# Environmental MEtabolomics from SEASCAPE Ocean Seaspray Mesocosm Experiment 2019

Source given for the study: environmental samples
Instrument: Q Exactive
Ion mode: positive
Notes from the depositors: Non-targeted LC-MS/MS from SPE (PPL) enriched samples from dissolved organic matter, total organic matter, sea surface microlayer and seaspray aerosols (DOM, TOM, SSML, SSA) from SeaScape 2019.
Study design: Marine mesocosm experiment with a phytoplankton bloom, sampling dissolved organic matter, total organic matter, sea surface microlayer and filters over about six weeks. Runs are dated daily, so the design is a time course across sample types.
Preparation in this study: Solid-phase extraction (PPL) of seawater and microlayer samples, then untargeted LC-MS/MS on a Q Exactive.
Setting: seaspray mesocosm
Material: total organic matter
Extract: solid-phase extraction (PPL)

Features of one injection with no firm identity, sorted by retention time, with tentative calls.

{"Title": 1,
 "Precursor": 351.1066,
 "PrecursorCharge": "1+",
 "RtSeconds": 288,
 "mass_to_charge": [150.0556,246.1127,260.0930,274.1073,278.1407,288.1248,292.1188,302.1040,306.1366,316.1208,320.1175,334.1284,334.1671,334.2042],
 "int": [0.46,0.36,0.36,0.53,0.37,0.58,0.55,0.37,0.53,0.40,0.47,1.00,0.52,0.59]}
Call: No confident formula. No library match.

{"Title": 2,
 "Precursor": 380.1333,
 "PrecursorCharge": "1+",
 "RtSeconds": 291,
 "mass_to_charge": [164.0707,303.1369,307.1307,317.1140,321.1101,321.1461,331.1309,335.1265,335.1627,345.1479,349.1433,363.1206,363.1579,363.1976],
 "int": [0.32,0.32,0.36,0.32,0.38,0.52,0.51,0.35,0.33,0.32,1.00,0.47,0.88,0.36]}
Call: No confident formula. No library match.

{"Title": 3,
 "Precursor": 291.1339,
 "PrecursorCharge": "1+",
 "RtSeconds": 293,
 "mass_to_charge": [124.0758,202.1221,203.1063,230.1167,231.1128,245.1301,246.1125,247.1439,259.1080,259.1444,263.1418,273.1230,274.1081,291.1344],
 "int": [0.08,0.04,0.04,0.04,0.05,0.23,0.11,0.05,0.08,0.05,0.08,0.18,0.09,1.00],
 "ann": ["C7H10NO+ (loss of C8H9NO3)","C13H16NO+ (loss of C2H3NO3)","C13H15O2+ (loss of C2H4N2O2)","C14H16NO2+ (loss of CH3NO2)","C13H15N2O2+ (loss of C2H4O2)","","C14H16NO3+ (loss of CH3NO)","C14H19N2O2+ (loss of CO2)","C14H15N2O3+ (loss of CH4O)","","","C15H17N2O3+ (loss of H2O)","C15H16NO4+ (loss of NH3)","C15H19N2O4+ (precursor)"]}
Call: Ion formula C15H19N2O4+; adduct and structure open.

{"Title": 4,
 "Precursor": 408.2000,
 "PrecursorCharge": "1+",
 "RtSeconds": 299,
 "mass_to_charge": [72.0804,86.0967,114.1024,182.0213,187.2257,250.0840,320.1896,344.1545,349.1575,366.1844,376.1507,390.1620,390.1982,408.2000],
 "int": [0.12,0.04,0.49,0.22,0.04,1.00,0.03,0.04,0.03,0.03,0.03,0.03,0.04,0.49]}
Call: Fragments with one fitting formula: 114.1024 C5H12N3+, 72.0804 C4H10N+. No confident formula. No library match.

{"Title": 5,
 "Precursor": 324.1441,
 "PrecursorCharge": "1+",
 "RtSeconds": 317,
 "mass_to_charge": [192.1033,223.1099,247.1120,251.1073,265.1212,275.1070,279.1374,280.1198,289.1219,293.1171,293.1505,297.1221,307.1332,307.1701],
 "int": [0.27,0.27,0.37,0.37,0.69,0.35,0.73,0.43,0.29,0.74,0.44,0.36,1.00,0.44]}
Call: Best ion formula, uncertain: C16H22NO6+. Another ion of the same compound would help confirm this. Much of the strong signal is not assigned to this ion.

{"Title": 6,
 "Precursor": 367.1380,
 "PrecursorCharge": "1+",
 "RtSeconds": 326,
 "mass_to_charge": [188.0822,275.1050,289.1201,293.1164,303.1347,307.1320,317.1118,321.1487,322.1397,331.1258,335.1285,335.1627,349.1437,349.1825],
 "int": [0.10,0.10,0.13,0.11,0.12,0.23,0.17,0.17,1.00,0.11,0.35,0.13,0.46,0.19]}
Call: No confident formula. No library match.

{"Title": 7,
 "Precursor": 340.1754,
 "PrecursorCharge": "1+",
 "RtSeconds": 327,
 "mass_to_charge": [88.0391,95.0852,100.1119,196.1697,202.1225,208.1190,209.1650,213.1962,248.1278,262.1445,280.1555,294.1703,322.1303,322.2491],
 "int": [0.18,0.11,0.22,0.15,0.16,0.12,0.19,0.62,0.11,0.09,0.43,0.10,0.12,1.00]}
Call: C17H26NO6+; most likely C17H25NO6 as [M+H]+. No structure assigned.

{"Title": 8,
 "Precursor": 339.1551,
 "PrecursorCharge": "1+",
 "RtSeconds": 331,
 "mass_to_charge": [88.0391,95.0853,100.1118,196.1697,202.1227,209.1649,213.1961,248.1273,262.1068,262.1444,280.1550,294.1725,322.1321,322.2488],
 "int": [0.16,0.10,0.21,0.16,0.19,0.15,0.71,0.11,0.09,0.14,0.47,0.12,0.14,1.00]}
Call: Best ion formula, uncertain: C16H23N2O6+. The call may need more than this one scan.

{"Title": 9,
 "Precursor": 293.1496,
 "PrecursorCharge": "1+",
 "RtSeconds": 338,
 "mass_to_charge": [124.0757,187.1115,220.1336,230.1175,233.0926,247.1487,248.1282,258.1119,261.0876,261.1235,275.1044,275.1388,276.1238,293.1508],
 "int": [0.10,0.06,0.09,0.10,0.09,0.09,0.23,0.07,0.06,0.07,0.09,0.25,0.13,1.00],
 "ann": ["C7H10NO+ (loss of C8H11NO3)","C13H15O+ (loss of C2H6N2O3)","C13H18NO2+ (loss of C2H3NO2)","C14H16NO2+ (loss of CH5NO2)","C12H13N2O3+ (loss of C3H8O)","","C14H18NO3+ (loss of CH3NO)","C15H16NO3+ (loss of H2O + NH3)","","C14H17N2O3+ (loss of CH4O)","","C15H19N2O3+ (loss of H2O)","C15H18NO4+ (loss of NH3)","C15H21N2O4+ (precursor)"]}
Call: C15H21N2O4+; most likely C15H20N2O4 as [M+H]+. No structure assigned.
Ranked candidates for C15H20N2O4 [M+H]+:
Epiderstatin, CC1CC(C)C(O)=NC1=CC(=O)CC1CC(=O)N=C(O)C1: 0.05
Bripiodionen, CC(C)C1OC(=C2C(=O)C(CC(N)=O)N=C2O)C=CC1C: 0.05
other: 0.90

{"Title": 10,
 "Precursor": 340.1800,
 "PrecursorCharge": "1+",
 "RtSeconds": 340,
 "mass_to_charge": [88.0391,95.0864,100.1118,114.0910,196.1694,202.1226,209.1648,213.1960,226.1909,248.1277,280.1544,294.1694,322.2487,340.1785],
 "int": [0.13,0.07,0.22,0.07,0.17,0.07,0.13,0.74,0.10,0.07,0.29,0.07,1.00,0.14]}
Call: Fragments with one fitting formula: 114.0910 C6H12NO+, 100.1118 C6H14N+, 88.0391 C3H6NO2+. No confident formula. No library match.

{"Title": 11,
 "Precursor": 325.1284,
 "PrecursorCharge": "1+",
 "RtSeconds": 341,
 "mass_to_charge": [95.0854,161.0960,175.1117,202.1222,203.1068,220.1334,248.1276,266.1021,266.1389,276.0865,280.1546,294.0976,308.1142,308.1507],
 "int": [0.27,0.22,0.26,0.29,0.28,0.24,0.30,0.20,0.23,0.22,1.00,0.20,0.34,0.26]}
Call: Reads as metal adduct ion.

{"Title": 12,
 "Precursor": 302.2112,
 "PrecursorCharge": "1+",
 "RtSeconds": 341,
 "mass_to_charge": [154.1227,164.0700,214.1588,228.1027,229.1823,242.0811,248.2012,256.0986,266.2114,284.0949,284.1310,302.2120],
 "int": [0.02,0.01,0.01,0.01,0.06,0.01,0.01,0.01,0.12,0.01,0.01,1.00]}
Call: C19H28NO2+; most likely C19H27NO2 as [M+H]+. No structure assigned.

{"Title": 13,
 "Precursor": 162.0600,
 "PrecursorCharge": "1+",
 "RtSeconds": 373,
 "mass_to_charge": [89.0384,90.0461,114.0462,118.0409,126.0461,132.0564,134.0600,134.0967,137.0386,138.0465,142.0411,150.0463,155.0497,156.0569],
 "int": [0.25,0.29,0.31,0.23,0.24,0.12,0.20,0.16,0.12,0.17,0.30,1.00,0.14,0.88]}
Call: No confident formula. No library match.

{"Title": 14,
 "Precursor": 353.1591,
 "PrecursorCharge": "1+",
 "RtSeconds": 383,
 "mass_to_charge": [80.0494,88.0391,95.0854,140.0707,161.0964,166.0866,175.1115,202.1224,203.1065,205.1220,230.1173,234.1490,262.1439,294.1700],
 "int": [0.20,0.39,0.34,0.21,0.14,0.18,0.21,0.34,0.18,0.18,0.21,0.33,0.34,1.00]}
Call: Fragments with one fitting formula: 166.0866 C9H12NO2+, 140.0707 C7H10NO2+, 95.0854 C7H11+, 88.0391 C3H6NO2+, 80.0494 C5H6N+. No confident formula. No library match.

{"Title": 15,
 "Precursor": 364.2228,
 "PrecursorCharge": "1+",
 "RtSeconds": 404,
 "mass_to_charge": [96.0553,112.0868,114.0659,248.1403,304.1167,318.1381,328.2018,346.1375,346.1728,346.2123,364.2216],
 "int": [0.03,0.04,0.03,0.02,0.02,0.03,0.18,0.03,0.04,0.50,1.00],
 "ann": ["C4H6N3+","C5H10N3+","C4H8N3O+","","","","C19H26N3O2+ (loss of 2 H2O)","","","C19H28N3O3+ (loss of H2O)","C19H30N3O4+ (precursor)"]}
Call: Best ion formula, uncertain: C19H30N3O4+.
